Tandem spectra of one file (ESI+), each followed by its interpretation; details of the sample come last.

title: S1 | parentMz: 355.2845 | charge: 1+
• 95.086 / 22 C7H11+
• 97.101 / 14 C7H13+
• 109.101 / 20 C8H13+
• 123.117 / 15 C9H15+
• 245.226 / 33 C18H29+
• 263.237 / 45 C18H31O+ (C3H8O3 lost)
• 266.999 / 15
• 285.010 / 100
• 337.274 / 24 C21H37O3+ (H2O lost)
• 355.283 / 49 C21H39O4+ precursor
Call: The ion is C21H39O4+. (p = 0.97). Elutes at 1302 s.

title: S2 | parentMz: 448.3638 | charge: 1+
• 93.070 / 5 C7H9+
• 95.085 / 10 C7H11+
• 107.085 / 7 C8H11+
• 109.101 / 7 C8H13+
• 121.101 / 7 C9H13+
• 167.994 / 5
• 171.138 / 100 C10H19O2+
• 284.267 / 7
• 327.309 / 19
• 357.320 / 7
Call: Ion formula probably C24H50NO6+. This scan alone may not settle the call. (p = 0.71). Elutes at 1307 s.

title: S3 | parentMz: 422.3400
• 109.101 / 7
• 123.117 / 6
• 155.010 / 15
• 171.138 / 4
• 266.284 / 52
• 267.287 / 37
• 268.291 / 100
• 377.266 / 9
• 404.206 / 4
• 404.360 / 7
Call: Fragments with one fitting formula: 123.117 C9H15+, 109.101 C8H13+. Formula: undetermined. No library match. Elutes at 1318 s.

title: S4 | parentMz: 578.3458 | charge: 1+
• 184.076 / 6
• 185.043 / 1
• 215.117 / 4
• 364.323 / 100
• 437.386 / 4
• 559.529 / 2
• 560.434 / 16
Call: Formula candidates: C28H53NO9P+ 0.13. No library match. Elutes at 1327 s.

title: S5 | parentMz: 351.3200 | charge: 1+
• 109.101 / 1 C8H13+
• 123.117 / 1
• 127.073 / 11
• 151.148 / 1
• 239.198 / 23 C11H23N6+
• 334.282 / 1
• 351.324 / 100 C19H39N6+ precursor
Call: C19H39N6+; most likely C19H38N6 as [M+H]+. No structure assigned. (p = 0.80). Elutes at 1330 s.
Possible structures for C19H38N6 [M+H]+ (probability): CC(C)(C)CC(C)(C)Nc1nc(N)nc(NC(C)(C)CC(C)(C)C)n1 (in silico) (18%); not listed (82%)

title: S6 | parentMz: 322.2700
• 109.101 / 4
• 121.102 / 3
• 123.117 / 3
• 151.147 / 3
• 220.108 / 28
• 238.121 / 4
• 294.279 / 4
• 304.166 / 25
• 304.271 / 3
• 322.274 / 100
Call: Ion formula probably C20H36NO2+. Elutes at 1334 s.

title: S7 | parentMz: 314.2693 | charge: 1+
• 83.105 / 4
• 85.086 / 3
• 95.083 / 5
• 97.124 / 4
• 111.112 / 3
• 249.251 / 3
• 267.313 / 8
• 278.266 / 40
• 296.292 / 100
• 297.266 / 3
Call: The ion is C18H36NO3+. This scan alone may not settle the call. Much of the strong signal is not assigned to this ion. Elutes at 1343 s.

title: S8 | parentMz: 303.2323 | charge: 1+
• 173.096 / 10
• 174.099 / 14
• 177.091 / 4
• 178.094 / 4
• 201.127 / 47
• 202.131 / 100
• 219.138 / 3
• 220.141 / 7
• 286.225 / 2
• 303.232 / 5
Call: Ion formula probably C20H31O2+. Much of the strong signal is not assigned to this ion. Elutes at 1346 s.

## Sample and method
Sample origin: Mus musculus; MERS coronavirus
Acquired on: LTQ Orbitrap Velos
Strain: C57BL/6J-hDPP4
Dose: 5x10^4 pfu
Method: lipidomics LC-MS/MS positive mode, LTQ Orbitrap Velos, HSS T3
Treatment: icMERS-CoV MA1 infection, 5x10^4 pfu
Time: day 2
Material: lung
Title: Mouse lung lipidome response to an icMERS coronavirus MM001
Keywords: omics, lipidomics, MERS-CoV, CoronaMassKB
